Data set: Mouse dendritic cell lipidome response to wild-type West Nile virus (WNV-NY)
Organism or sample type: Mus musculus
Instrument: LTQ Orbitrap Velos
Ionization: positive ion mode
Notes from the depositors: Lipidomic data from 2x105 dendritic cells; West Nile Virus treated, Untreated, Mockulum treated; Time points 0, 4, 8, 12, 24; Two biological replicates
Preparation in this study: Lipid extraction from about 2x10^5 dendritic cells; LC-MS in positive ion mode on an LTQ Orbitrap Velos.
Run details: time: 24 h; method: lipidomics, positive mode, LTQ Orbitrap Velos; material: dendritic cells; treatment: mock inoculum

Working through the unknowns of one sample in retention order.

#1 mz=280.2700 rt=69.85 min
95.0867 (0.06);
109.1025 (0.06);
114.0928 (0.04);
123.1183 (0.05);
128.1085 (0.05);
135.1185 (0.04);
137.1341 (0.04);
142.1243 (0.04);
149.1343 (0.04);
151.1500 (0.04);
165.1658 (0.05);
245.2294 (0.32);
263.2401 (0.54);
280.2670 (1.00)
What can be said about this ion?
Formula: undetermined. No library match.

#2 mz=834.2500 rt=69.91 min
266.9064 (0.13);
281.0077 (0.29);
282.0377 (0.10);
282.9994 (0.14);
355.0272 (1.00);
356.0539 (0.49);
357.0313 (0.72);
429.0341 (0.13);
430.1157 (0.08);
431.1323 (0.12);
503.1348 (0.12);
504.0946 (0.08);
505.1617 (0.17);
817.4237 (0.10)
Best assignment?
Reads as siloxane background ion. This scan alone may not settle the call. Confidence 0.93.

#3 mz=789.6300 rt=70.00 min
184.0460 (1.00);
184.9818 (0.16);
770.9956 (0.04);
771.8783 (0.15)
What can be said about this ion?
Tentative composition C44H87NO8P+. The selected precursor is its M+1 isotope peak. Confidence 0.59.

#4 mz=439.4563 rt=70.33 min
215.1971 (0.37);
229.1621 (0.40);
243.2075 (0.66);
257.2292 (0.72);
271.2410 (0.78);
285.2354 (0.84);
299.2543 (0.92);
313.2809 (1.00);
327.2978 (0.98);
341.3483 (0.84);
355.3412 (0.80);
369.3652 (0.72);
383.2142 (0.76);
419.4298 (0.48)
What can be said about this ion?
The ion is C29H59O2+. This scan alone may not settle the call. Some main peaks are unassigned, so the spectrum may be mixed.

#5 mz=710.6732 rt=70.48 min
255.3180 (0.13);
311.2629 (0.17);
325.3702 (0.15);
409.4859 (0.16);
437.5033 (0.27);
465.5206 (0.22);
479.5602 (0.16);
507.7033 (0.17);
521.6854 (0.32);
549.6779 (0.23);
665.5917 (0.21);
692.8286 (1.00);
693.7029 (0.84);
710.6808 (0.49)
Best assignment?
Tentative composition C44H88NO5+. This scan alone may not settle the call. Some main peaks are unassigned, so the spectrum may be mixed.

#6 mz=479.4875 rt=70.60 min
95.0867 (1.00) "C7H11+";
97.1023 (0.81) "C7H13+";
109.1024 (0.90) "C8H13+";
111.1181 (0.48) "C8H15+";
121.1026 (0.25) "C9H13+";
123.1182 (0.47) "C9H15+";
125.0975 (0.19) "C8H13O+";
135.1185 (0.23) "C10H15+";
137.1340 (0.25) "C10H17+";
139.1133 (0.23) "C9H15O+";
149.1342 (0.22) "C11H17+";
367.1501 (0.18);
423.2127 (0.49);
425.4403 (0.85) "C28H57O2+ (C4H6 lost)"
Annotation?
Tentative composition C32H63O2+. Confidence 0.58.

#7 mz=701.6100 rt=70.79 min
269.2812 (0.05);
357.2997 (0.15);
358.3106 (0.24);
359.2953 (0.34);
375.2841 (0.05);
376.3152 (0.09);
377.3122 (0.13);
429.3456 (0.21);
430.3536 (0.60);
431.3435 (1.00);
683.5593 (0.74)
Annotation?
Tentative composition C43H82NaO5+. This ion alone may not settle the call. Some main peaks are unassigned, so the spectrum may be mixed.

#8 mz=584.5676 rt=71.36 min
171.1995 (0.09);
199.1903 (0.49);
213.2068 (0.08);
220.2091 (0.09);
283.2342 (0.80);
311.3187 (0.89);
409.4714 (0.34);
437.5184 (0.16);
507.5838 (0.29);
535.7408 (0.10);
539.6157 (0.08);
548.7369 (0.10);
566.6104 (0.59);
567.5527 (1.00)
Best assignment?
Tentative composition C36H74NO4+. This scan alone may not settle the call. Some main peaks are unassigned, so the spectrum may be mixed.
